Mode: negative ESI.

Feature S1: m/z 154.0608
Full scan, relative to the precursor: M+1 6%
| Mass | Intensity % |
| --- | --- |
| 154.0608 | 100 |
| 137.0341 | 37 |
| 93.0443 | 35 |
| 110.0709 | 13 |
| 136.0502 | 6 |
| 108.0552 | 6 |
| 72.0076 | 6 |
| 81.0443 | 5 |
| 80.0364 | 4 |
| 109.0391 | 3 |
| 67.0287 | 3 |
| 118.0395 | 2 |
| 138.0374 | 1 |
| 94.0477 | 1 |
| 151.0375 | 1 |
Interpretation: Tentative composition C6H8N3O2-. This spectrum alone may not be enough to confirm it. RT 424 s. Energy setting: 35.

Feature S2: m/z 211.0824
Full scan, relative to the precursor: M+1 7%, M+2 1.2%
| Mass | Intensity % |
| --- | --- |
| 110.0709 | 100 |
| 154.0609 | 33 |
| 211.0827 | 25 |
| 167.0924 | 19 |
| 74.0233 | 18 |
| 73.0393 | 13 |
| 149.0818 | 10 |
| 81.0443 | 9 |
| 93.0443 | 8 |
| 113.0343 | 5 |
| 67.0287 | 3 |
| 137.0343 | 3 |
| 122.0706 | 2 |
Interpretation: Mass differences fit CO2 to 167.0924. Small ions: 113.0343 C4H5N2O2-. No confident formula. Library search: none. RT 426 s. Energy setting: 35.

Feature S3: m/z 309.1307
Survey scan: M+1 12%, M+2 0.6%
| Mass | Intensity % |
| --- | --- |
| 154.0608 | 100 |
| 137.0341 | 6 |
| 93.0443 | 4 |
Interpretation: Tentative composition C12H17N6O4-. (p = 0.86). RT 429 s. Energy setting: 35.

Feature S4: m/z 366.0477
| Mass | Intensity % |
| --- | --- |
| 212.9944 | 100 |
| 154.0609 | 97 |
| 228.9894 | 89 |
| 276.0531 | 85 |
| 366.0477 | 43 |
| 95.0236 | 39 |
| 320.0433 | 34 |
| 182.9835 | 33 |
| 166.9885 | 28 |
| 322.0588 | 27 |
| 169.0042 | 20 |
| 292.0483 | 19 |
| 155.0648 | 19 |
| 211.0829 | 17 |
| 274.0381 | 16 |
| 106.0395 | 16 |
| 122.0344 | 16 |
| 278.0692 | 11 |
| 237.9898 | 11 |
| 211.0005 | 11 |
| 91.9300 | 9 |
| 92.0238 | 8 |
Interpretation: Mass differences fit CO2 to 322.0588, CH2O2 to 320.0433, C2H2O3 to 292.0483. No confident formula. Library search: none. RT 432 s. Energy setting: 35.

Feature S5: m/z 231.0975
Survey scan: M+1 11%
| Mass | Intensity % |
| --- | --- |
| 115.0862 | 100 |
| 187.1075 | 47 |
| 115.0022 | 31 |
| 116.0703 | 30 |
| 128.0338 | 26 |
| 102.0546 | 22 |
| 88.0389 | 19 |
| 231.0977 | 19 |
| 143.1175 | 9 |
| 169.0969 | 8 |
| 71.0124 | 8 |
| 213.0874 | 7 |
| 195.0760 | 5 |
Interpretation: Tentative composition C9H15N2O5-. This spectrum alone may not be enough to confirm it. RT 435 s. Energy setting: 35.

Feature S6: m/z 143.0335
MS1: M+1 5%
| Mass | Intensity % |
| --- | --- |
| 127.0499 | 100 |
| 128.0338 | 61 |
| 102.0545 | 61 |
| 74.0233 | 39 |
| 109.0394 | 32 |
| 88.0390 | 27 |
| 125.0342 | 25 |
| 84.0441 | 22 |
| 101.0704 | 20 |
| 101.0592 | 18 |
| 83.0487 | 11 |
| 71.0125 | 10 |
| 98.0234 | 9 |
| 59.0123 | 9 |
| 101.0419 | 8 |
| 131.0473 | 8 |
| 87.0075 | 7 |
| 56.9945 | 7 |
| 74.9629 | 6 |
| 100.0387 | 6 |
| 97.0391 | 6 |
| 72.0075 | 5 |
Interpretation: Small ions: 87.0075 C3H3O3-. No confident formula. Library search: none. RT 438 s. Energy setting: 35.

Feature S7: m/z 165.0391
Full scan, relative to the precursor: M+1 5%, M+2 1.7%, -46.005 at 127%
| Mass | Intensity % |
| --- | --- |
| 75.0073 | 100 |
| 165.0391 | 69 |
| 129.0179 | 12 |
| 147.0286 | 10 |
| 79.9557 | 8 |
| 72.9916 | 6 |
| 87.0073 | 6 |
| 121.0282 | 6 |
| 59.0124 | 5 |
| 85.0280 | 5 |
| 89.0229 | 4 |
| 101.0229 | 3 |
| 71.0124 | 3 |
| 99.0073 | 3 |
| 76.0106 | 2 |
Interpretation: Tentative composition C5H9O6-. This ion alone may not settle the call. Some main peaks are unassigned, so the spectrum may be mixed. RT 443 s. Energy setting: 35.

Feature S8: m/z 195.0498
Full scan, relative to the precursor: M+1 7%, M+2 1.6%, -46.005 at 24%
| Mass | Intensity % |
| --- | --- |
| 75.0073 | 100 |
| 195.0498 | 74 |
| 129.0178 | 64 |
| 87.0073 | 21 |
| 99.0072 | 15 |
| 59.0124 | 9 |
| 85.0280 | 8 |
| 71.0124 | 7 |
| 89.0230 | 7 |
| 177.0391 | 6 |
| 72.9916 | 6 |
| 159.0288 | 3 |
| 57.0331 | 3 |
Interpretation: Tentative composition C6H11O7-. This spectrum alone may not be enough to confirm it. RT 446 s. Energy setting: 35.

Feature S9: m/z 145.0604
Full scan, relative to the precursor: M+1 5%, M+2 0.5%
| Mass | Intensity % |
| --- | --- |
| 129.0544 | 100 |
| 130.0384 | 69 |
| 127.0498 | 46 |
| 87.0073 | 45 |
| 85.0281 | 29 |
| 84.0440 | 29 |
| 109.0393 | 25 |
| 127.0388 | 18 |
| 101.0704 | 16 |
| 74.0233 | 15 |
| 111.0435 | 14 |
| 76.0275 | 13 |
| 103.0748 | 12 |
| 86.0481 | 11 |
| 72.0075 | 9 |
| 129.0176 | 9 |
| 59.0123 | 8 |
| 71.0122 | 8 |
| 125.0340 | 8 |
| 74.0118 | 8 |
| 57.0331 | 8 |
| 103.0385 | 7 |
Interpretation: Mass differences fit H2O to 127.0498, 2 H2O to 109.0393, CO2 to 101.0704. No confident formula. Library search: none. RT 446 s. Energy setting: 40.

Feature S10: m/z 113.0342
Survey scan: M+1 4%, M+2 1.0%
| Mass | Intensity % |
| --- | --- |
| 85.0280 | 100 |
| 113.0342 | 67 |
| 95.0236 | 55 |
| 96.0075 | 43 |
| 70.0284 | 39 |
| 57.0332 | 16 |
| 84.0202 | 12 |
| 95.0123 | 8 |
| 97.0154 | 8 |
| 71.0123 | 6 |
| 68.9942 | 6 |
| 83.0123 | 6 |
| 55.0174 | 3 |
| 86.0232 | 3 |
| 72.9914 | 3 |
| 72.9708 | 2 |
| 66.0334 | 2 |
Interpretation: Mass differences fit NH3 to 96.0075, H2O to 95.0236, HNCO to 70.0284. No confident formula. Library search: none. RT 457 s. Energy setting: 35.

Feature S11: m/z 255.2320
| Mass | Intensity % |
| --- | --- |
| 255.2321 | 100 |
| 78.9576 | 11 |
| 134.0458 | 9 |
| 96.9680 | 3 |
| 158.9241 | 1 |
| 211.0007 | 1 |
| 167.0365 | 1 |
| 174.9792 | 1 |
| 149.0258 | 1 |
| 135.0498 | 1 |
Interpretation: Likely formula C16H32O2 ([M-H]-, ion C16H31O2-). RT 457 s. Energy setting: 35.

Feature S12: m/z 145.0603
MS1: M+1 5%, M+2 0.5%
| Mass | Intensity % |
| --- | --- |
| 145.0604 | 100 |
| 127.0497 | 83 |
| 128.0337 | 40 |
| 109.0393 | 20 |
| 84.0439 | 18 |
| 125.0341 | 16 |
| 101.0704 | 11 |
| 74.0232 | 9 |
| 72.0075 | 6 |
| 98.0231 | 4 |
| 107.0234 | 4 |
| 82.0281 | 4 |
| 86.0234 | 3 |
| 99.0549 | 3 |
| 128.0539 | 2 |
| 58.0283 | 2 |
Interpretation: Mass differences fit NH3 to 128.0337, H2O to 127.0497, 2 H2O to 109.0393, CO2 to 101.0704. No confident formula. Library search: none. RT 471 s. Energy setting: 35.

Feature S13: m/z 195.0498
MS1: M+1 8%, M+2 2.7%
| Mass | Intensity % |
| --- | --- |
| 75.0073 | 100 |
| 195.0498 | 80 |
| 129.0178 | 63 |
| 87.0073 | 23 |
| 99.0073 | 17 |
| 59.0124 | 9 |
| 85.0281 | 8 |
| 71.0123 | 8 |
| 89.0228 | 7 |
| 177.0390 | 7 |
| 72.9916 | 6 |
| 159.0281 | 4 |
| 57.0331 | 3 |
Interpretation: Tentative composition C6H11O7-. This spectrum alone may not be enough to confirm it. RT 472 s. Energy setting: 35.

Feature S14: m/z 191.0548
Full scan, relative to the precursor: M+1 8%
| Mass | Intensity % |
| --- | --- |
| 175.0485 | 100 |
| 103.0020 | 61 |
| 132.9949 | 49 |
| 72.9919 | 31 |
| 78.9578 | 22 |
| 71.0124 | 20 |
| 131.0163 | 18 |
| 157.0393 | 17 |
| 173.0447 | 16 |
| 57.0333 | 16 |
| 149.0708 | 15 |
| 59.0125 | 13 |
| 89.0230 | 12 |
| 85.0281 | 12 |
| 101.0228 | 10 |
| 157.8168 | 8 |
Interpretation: Tentative composition C7H11O6-. This spectrum alone may not be enough to confirm it. Some main peaks are unassigned, so the spectrum may be mixed. RT 474 s. Energy setting: 35.

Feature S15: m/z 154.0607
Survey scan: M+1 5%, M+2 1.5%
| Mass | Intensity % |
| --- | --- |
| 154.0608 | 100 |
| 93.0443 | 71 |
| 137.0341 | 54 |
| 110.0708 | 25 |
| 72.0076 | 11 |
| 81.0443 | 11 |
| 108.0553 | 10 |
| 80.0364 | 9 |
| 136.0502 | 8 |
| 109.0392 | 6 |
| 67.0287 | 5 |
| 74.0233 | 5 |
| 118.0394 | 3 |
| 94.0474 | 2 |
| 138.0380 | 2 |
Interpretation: Tentative composition C6H8N3O2-. This spectrum alone may not be enough to confirm it. RT 477 s. Energy setting: 40.

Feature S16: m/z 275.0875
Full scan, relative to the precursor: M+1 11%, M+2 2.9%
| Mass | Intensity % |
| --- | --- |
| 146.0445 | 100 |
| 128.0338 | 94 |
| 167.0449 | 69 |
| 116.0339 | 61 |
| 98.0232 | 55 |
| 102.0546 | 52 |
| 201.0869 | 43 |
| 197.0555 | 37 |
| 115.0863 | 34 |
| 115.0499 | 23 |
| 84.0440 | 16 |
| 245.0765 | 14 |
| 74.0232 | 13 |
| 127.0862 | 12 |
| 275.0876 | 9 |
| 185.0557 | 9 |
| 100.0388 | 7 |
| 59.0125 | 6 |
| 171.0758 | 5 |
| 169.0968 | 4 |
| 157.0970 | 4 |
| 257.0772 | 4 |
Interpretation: Mass differences fit CH2O to 245.0765, C2H2O3 to 201.0869, C5H7NO3 to 146.0445. Small ions: 115.0499 C4H7N2O2-. No confident formula. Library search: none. RT 480 s. Energy setting: 35.

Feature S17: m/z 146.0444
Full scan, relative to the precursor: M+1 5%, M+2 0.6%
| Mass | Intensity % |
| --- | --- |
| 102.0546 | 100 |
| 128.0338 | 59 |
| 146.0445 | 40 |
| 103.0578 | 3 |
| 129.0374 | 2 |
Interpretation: Mass differences fit H2O to 128.0338, CO2 to 102.0546. No confident formula. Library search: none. RT 482 s. Energy setting: 35.

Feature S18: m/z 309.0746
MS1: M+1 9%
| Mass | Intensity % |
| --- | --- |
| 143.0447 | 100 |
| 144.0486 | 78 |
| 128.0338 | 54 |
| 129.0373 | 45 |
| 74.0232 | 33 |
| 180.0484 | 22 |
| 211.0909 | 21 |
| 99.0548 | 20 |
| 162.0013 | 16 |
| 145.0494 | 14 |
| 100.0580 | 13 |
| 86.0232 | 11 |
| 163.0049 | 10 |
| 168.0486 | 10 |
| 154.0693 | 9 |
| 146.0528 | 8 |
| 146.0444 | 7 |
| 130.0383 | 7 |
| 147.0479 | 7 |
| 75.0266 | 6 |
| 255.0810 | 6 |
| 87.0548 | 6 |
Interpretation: No confident formula. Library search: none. RT 485 s. Energy setting: 35.

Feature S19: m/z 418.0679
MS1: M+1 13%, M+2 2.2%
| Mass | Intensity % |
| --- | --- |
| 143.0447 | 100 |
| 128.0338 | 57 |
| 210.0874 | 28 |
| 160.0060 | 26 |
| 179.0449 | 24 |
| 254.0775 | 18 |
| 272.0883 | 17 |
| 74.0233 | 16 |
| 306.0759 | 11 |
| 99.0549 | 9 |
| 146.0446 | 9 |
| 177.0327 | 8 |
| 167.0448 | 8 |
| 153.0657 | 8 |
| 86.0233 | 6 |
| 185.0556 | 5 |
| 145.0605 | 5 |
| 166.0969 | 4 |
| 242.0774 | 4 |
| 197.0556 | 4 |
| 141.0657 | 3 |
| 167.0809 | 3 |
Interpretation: No confident formula. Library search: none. RT 488 s. Energy setting: 35.

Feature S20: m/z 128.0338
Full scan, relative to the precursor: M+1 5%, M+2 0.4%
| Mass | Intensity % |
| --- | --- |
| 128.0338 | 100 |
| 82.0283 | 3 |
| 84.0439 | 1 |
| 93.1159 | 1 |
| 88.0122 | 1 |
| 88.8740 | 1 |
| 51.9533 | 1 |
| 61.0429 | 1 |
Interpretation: Mass differences fit CO2 to 84.0439, CH2O2 to 82.0283. No confident formula. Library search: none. RT 491 s. Energy setting: 35.

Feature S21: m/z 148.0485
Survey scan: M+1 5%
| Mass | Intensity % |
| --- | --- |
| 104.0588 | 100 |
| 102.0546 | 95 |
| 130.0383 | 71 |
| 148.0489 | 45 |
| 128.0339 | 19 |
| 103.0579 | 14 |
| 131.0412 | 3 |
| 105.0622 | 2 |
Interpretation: Mass differences fit H2O to 130.0383, CO2 to 104.0588. No confident formula. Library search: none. RT 491 s. Energy setting: 40.

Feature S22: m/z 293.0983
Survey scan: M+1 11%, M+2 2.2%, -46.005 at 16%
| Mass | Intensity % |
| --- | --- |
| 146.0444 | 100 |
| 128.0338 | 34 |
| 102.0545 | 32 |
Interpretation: Composition C10H17N2O8-; not identified further. This ion alone may not settle the call. RT 494 s. Energy setting: 35.

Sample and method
Sample origin: Saccharomyces cerevisiae
Acquired on: Thermo Q Exactive Orbitrap
Preparation in this study: Cells washed with ammonium acetate, extracted in 80% methanol at -80C, dried and reconstituted in 50% acetonitrile; HILIC (ZIC-pHILIC, pH 9.7) on Vanquish UHPLC with Q Exactive, polarity switching, full scan 70-1000.
Extract: 80% methanol
Material: yeast cells
Genotype: wild type
Medium: yeast Synthetic Complete Medium
Dataset: A pathogenic role for histone H3 copper reductase activity in a yeast model of Friedreich’s Ataxia
